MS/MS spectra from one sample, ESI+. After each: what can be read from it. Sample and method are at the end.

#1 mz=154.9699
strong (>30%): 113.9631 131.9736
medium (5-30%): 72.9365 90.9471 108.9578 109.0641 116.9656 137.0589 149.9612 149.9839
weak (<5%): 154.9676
Likely inorganic or metal-containing ion. Confidence 0.80. Eluted at 14.4 min.

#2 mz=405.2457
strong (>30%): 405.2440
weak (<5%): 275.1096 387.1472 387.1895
The ion is C18H38NaO8+. This ion alone may not settle the call. Eluted at 4.8 min.

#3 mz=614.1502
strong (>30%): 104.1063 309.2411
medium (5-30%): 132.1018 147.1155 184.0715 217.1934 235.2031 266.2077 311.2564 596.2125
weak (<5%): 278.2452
By mass alone: 132.1018 C6H14NO2+, 104.1063 C5H14NO+. Possible markers: 104.1063 (choline). Eluted at 9.1 min.

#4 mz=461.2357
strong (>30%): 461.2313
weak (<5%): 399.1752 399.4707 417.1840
The ion is C20H38NaO10+. This ion alone may not settle the call. Eluted at 5.2 min.

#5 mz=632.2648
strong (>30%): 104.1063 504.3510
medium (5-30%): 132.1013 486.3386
By mass alone: 132.1013 C6H14NO2+, 104.1063 C5H14NO+. Possible markers: 104.1063 (choline). Eluted at 8.1 min.

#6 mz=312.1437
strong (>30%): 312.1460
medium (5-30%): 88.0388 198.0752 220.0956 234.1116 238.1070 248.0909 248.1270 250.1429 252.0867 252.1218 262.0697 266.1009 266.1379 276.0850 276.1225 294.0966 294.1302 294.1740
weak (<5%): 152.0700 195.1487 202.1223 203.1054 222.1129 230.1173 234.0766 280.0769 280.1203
Neutral losses: 2 H2O to 276.1225, CH2O2 to 266.1379, C2H4O2 to 252.1218, CH2O2 + H2O to 248.1270. By mass alone: 152.0700 C8H10NO2+, 88.0388 C3H6NO2+. Eluted at 2.8 min.

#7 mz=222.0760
strong (>30%): 162.0544 [C9H8NO2+ loss of C2H4O2]
medium (5-30%): 190.0493 [C10H8NO3+ loss of CH4O] 204.1007 222.0737 [precursor]
weak (<5%): 194.0809 [C10H12NO3+ loss of CO]
C11H12NO4+; most likely C11H11NO4 as [M+H]+. No structure assigned. Confidence 0.72. Eluted at 3.9 min.

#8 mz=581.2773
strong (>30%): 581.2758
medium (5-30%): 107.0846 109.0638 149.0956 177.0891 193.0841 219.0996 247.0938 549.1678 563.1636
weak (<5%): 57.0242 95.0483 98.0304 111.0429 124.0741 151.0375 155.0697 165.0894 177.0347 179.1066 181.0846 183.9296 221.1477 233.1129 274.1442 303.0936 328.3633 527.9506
Best ion formula, uncertain: C24H46NaO14+. This ion alone may not settle the call. Eluted at 5.3 min.

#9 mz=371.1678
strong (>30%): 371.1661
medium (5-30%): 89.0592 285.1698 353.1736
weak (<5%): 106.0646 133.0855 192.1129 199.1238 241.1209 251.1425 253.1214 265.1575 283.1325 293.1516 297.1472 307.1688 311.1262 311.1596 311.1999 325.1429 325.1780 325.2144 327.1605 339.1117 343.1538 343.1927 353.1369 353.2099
By mass alone: 133.0855 C6H13O3+, 106.0646 C7H8N+, 89.0592 C4H9O2+. Possible markers: 133.0855 (polyethylene glycol unit), 89.0592 (polyethylene glycol unit). Eluted at 6.3 min.

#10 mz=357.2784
strong (>30%): 135.1166 [C10H15+] 147.1163 [C11H15+] 149.1320 [C11H17+] 161.1320 [C12H17+] 163.1473 [C12H19+] 165.0521 175.1479 [C13H19+] 201.1630 [C15H21+] 215.1782 [C16H23+] 229.1942 [C17H25+] 247.1674 [C16H23O2+] 261.1841 [C17H25O2+ loss of C7H12] 297.1467 297.1826 311.1995 339.1929
medium (5-30%): 95.0847 [C7H11+] 109.1007 [C8H13+] 119.0850 [C9H11+] 121.1007 [C9H13+] 133.1003 [C10H13+] 181.1219 [C11H17O2+] 195.1370 [C12H19O2+] 243.2094 [C18H27+] 249.1842 [C16H25O2+] 275.2007 283.1693 339.1568
The ion is C24H37O2+. Class: Steroids and steroid derivatives. Confidence 1.00. Eluted at 8.3 min.

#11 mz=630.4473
strong (>30%): 612.4348 [C36H58N3O5+ loss of H2O] 630.4460 [precursor]
medium (5-30%): 98.0960 [C6H12N+] 104.1066 [C5H14NO+] 168.1375 [C10H18NO+] 258.1845 [C17H24NO+] 276.1958 304.1899 [C18H26NO3+] 497.3356 [C30H45N2O4+] 502.3333 515.3493 [C35H47O3+] 594.4238 [C36H56N3O4+ loss of 2 H2O]
weak (<5%): 124.1113 [C8H14N+] 132.1005 [C6H14NO2+] 150.1272 [C10H16N+] 177.1268 [C12H17O+] 212.1635 [C12H22NO2+] 286.1788 [C18H24NO2+] 291.2420 [C18H31N2O+] 309.2518 [C18H33N2O2+]
Best ion formula, uncertain: C36H60N3O6+. Confidence 0.53. Eluted at 7.5 min.

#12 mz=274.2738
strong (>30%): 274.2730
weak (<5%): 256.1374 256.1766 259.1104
The ion is C16H36NO2+. Eluted at 7.6 min.

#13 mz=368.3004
strong (>30%): 85.1007 [C6H13+] 89.0591 [C4H9O2+] 133.0852 [C6H13O3+] 239.1482 [C10H23O6+] 306.1837 323.2422 [C16H35O6+ loss of C2H7N]
medium (5-30%): 137.0957 [C9H13O+] 151.0954 [C6H15O4+] 168.0273 173.1532 [C10H21O2+] 177.1117 [C8H17O4+] 198.2208 [C13H28N+] 226.1305 265.7803 291.1567 298.1458 322.1479 322.1832 332.1489 332.1884 332.2556 333.1636 336.1783 340.1892 345.2349 350.1362 350.1719 351.1794
Tentatively 3,6,9,12,15-Pentaoxatricosan-1-ol, CCCCCCCCOCCOCCOCCOCCOCCO or a related isomer (C18H38O6, [M+NH4]+). Class: Organooxygen compounds. Confidence 0.51. Eluted at 7.1 min.
Possible structures for C18H38O6 [M+NH4]+ (probability): 3,6,9,12,15-Pentaoxatricosan-1-ol, CCCCCCCCOCCOCCOCCOCCOCCO (0.39); CCCCCCOCCOCCOCCOCCOCCOCC (0.10); CCCCC(C)CCOCCOCCOCCOCCOCCO (0.03); none of these (0.48)

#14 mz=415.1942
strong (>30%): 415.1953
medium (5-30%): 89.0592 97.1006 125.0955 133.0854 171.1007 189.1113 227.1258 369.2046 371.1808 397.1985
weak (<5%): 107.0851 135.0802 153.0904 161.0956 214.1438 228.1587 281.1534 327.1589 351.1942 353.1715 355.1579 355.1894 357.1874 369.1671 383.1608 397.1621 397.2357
By mass alone: 171.1007 C9H15O3+, 153.0904 C9H13O2+, 135.0802 C9H11O+, 133.0854 C6H13O3+, 125.0955 C8H13O+, 107.0851 C8H11+, 97.1006 C7H13+, 89.0592 C4H9O2+. Possible markers: 133.0854 (polyethylene glycol unit), 89.0592 (polyethylene glycol unit). Eluted at 6.9 min.

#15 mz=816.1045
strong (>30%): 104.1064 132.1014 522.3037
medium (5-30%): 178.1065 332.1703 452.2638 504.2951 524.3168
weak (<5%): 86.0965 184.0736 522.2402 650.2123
By mass alone: 132.1014 C6H14NO2+, 104.1064 C5H14NO+. Possible markers: 104.1064 (choline). Eluted at 7.9 min.

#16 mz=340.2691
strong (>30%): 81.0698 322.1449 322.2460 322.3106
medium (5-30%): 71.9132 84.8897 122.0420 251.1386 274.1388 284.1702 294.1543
The ion is C16H38NO6+. A better scan would help confirm this. Eluted at 7.1 min.

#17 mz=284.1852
strong (>30%): 210.1118 [C11H16NO3+ loss of C4H10O] 248.2001 252.1217
medium (5-30%): 224.1281 [C12H18NO3+ loss of C3H8O] 256.0978 256.1357 264.0563 266.0801 266.1741 [C15H24NO3+ loss of H2O] 268.0512
weak (<5%): 192.1011
Best ion formula, uncertain: C15H26NO4+. Confidence 0.84. Eluted at 5.4 min.

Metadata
Source given for the study: environmental samples
Instrument: LTQ Orbitrap Elite
Study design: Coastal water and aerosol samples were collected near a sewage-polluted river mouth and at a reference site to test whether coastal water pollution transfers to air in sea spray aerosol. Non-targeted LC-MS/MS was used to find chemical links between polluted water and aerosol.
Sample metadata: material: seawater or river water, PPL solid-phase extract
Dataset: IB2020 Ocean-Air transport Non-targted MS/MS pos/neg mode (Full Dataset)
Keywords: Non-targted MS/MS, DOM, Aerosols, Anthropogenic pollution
